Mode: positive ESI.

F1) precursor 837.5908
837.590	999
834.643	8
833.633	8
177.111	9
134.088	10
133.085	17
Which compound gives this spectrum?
C42H86NaO14+; most likely C42H86O14 as [M+Na]+. No structure assigned. Another ion of the same compound would help confirm this. (p = 0.75). It comes off at 10.1 min.
Fragment ions: 837.590 = C42H86NaO14+ (precursor) | 177.111 = C8H17O4+ | 133.085 = C6H13O3+

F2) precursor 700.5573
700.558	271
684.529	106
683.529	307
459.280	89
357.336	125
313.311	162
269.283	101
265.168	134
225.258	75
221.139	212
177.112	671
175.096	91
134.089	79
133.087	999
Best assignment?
[M+NH4]+ of C36H74O11; a weak lead is CCCCCCCCCCCCCCCCOCCOCCOCCOCCOCCOCCOCCOCCOCCOCCO or something close to it. A better scan would help confirm this. (p = 0.51). It comes off at 10.2 min.
Fragment ions: 700.558 = C36H78NO11+ (precursor) | 684.529 = C35H74NO11+ | 683.529 = C36H75O11+ | 459.280 = C20H43O11+ | 357.336 = C22H45O3+ | 313.311 = C20H41O2+ | 269.283 = C18H37O+ | 225.258 = C16H33+ | 221.139 = C10H21O5+ | 177.112 = C8H17O4+ | 175.096 = C8H15O4+ | 133.087 = C6H13O3+
Candidates for C36H74O11 [M+NH4]+, with the chance of each: CCCCCCCCCCCCCCCCOCCOCCOCCOCCOCCOCCOCCOCCOCCOCCO 35% | something else 65%

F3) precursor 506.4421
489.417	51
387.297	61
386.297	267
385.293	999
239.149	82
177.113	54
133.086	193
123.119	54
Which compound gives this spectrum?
Ion formula probably C28H60NO6+. Another ion of the same compound would help confirm this. Some main peaks are unassigned, so the spectrum may be mixed. It comes off at 10.6 min.

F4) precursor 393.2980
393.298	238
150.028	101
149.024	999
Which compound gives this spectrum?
C22H42NaO4+; most likely C22H42O4 as [M+Na]+. No structure assigned. It comes off at 11.0 min.

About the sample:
Species named by the depositors: Homo sapiens
MS platform: maXis
This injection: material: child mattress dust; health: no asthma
Data set: Mattress Dust
Repository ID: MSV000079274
